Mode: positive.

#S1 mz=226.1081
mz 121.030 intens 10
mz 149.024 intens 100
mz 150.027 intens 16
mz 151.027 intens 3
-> Ion C11H16NO4+, likely [M+NH4]+ of C11H12O4; structure open. Likely class: Benzene and substituted derivatives. Confidence 0.77. It comes off at 2.3 min.
Peak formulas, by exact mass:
- 121.030: C7H5O2+ (loss of C4H11NO2)
- 149.024: C8H5O3+ (loss of C3H11NO)
Possible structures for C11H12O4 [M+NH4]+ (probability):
- 2-propoxycarbonylbenzoic acid, CCCOC(=O)c1ccccc1C(=O)O: 12%
- none of these: 88%

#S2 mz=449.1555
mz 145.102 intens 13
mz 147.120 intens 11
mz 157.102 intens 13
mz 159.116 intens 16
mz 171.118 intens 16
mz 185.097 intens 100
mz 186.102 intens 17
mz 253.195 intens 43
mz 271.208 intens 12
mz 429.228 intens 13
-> Fragments with one fitting formula: 171.118 C13H15+, 157.102 C12H13+, 145.102 C11H13+. No confident formula. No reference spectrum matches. It comes off at 4.2 min.

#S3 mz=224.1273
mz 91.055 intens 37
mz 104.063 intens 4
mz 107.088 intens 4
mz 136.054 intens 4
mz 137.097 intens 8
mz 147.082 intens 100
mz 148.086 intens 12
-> Best ion formula, uncertain: C10H19NNaO3+. Another ion of the same compound would help confirm this. Confidence 0.68. It comes off at 4.2 min.
Peak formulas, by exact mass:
- 91.055: C7H7+ (loss of C3H12NNaO3)
- 137.097: C9H13O+ (loss of CH6NNaO2)
- 147.082: C10H11O+ (loss of H8NNaO2)

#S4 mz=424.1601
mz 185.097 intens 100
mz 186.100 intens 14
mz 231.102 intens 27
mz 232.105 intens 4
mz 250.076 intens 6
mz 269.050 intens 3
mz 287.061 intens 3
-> [M+NH4]+ of C20H22O9; a weak lead is Naproxen Glucuronide, COc1ccc2cc(C(C)C(=O)OC3OC(C(=O)O)C(O)C(O)C3O)ccc2c1 or something close to it. Confidence 0.67. It comes off at 4.3 min.
Peak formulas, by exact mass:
- 185.097: C13H13O+
- 231.102: C14H15O3+ (loss of C6H11NO6)
Possible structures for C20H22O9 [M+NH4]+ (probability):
- Naproxen Glucuronide, COc1ccc2cc(C(C)C(=O)OC3OC(C(=O)O)C(O)C(O)C3O)ccc2c1: 67%
- none of these: 33%

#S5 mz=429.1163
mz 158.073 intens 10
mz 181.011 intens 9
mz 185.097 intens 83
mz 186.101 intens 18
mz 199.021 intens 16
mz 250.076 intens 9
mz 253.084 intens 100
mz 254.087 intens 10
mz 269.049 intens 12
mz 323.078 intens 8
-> Best ion formula, uncertain: C20H22NaO9+. Confidence 0.54. It comes off at 4.3 min.
Peak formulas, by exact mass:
- 158.073: C11H10O+•
- 181.011: C6H6NaO5+
- 185.097: C13H13O+
- 199.021: C6H8NaO6+
- 253.084: C14H14NaO3+ (loss of C6H8O6)
- 323.078: C15H15O8+ (loss of C5H7NaO)

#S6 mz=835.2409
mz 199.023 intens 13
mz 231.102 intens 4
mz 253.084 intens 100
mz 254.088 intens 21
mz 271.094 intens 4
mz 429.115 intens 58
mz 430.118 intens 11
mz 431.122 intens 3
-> Best ion formula, uncertain: C40H44NaO18+. Confidence 0.79. It comes off at 4.3 min.
Peak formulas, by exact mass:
- 199.023: C6H8NaO6+
- 253.084: C14H14NaO3+
- 429.115: C29H17O4+

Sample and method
Species: Homo sapiens
Mass spectrometer: maXis
Study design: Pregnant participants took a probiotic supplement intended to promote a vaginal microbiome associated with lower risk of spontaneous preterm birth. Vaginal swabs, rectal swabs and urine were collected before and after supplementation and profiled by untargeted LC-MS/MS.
Treatment: after probiotic supplement
Method: C18 RP-UHPLC, positive, Bruker maXis Impact
Clinical group: pregnant
Material: urine
Data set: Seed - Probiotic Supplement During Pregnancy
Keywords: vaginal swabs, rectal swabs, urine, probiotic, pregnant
